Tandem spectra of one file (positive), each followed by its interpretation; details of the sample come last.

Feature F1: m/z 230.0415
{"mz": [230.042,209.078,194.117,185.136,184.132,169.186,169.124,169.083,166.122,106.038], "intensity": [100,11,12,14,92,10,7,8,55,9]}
Tentative composition C10H9NNaO4+. Another ion of the same compound would help confirm this. Retention time: 0.8 min.

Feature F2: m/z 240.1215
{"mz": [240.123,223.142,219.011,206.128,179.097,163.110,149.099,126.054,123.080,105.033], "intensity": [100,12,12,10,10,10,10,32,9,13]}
Tentative composition C12H18NO4+. This scan alone may not settle the call. Retention time: 2.3 min.

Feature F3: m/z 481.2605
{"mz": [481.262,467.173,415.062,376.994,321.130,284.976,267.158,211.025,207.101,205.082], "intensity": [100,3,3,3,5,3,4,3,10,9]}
Tentative composition C20H42NaO11+. Another ion of the same compound would help confirm this. Retention time: 2.6 min.

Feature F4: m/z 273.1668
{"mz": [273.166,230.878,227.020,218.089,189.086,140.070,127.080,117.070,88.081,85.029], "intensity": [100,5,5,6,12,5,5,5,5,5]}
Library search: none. No confident formula. By mass alone: 117.070 C9H9+. Retention time: 2.8 min.

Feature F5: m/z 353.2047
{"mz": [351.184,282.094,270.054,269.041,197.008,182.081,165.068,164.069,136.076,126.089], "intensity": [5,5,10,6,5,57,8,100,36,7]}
Tentative composition C18H29N2O5+. This scan alone may not settle the call. Retention time: 3.4 min.

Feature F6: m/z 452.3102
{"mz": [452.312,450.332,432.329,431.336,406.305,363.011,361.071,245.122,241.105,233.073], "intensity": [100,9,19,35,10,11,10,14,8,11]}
Composition C24H42N3O5+; not identified further. This scan alone may not settle the call. Retention time: 3.6 min.

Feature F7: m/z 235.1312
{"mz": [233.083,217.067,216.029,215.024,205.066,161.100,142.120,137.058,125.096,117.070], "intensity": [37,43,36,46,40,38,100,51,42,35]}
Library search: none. No confident formula. By mass alone: 125.096 C8H13O+. Retention time: 3.7 min.

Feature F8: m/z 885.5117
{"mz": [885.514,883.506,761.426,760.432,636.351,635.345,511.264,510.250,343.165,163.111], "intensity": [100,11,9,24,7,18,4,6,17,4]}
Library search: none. No confident formula. Retention time: 4.0 min.

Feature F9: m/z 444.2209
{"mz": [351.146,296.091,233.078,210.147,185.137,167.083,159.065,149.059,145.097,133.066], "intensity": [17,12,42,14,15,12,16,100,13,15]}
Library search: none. No confident formula. By mass alone: 145.097 C6H13N2O2+. Retention time: 4.4 min.

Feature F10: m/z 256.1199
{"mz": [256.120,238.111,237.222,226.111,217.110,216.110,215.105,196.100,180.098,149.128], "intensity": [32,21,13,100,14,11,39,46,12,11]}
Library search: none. No confident formula. Retention time: 5.9 min.

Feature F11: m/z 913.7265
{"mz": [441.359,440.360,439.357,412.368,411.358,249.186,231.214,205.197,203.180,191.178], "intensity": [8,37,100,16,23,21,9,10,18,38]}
Tentative composition C60H97O6+. Another ion of the same compound would help confirm this. Retention time: 7.0 min.
Assigned peaks: m/z 439.357 C30H47O2+; m/z 412.368 C29H48O+•; m/z 249.186 C16H25O2+; m/z 203.180 C15H23+

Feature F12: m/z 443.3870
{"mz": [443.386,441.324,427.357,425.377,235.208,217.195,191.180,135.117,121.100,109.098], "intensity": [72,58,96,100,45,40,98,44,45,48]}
Composition C30H51O2+; not identified further. Retention time: 7.4 min.

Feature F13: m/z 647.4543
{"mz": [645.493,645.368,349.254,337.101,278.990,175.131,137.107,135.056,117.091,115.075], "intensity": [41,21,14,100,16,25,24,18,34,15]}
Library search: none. No confident formula. By mass alone: 137.107 C8H13N2+, 117.091 C6H13O2+. Retention time: 8.0 min.

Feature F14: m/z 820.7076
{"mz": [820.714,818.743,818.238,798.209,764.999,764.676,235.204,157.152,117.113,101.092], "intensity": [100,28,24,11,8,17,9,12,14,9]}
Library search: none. No confident formula. By mass alone: 117.113 C4H13N4+. Retention time: 9.6 min.

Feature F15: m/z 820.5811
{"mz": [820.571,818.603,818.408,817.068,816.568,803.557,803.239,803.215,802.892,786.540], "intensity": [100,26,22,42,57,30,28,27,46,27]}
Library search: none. No confident formula. Neutral losses: NH3 to 803.557. Retention time: 10.8 min.

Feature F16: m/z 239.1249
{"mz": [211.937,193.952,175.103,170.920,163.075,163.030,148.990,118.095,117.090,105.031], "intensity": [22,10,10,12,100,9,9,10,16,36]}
Tentative composition C11H20NaO4+. Retention time: 12.0 min.

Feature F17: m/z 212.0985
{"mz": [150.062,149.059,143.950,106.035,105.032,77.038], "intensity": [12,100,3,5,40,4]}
Likely 2-(2-Hydroxyethoxy)ethyl benzoate, O=C(OCCOCCO)c1ccccc1 (C11H14O4, [M+H]+). Likely class: Benzene and substituted derivatives. The selected precursor is its M+1 isotope peak. Retention time: 13.0 min.

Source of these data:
Species: Homo sapiens
Acquired on: maXis
Sample metadata: material: feces
Data set: Danone fermentation study
MassIVE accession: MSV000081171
